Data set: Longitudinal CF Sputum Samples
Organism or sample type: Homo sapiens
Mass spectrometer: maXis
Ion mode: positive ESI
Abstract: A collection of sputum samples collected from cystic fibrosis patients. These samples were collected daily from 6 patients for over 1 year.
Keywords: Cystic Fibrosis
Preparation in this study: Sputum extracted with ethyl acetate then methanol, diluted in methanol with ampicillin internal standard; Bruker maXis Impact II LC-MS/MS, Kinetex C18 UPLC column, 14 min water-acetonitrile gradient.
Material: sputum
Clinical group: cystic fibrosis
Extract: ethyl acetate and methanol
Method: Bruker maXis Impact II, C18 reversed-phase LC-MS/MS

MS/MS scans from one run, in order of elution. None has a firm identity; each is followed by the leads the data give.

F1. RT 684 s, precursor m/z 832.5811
146.982 <18>
164.988 <3>
184.072 <100>
185.073 <6>
625.508 <3>
626.513 <3>
629.547 <3>
647.497 <19> C36H72O7P+ (loss of C12H11NO)
648.507 <7>
649.512 <6>
651.535 <5> C43H71O4+ (loss of C5H12NO4P)
771.484 <19>
772.496 <11>
773.506 <4>
775.517 <4>
775.549 <4>
830.564 <22>
832.577 <4> C48H83NO8P+ (precursor)
Annotation: Likely formula C48H82NO8P ([M+H]+, ion C48H83NO8P+). Likely class: Glycerophospholipids. This scan alone may not settle the call.

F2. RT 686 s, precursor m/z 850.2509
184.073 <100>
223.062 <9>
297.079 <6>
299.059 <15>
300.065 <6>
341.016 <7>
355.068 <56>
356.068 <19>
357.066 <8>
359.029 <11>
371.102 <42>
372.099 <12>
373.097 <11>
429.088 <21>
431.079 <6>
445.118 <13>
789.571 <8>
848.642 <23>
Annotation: Reads as siloxane background ion. This scan alone may not settle the call.

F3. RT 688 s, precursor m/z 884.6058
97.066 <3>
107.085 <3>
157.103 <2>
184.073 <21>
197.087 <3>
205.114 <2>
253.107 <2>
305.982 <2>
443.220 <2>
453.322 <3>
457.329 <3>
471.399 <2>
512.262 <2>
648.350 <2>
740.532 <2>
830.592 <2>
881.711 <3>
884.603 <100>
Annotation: By mass alone: 107.085 C8H11+. Formula: undetermined. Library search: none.
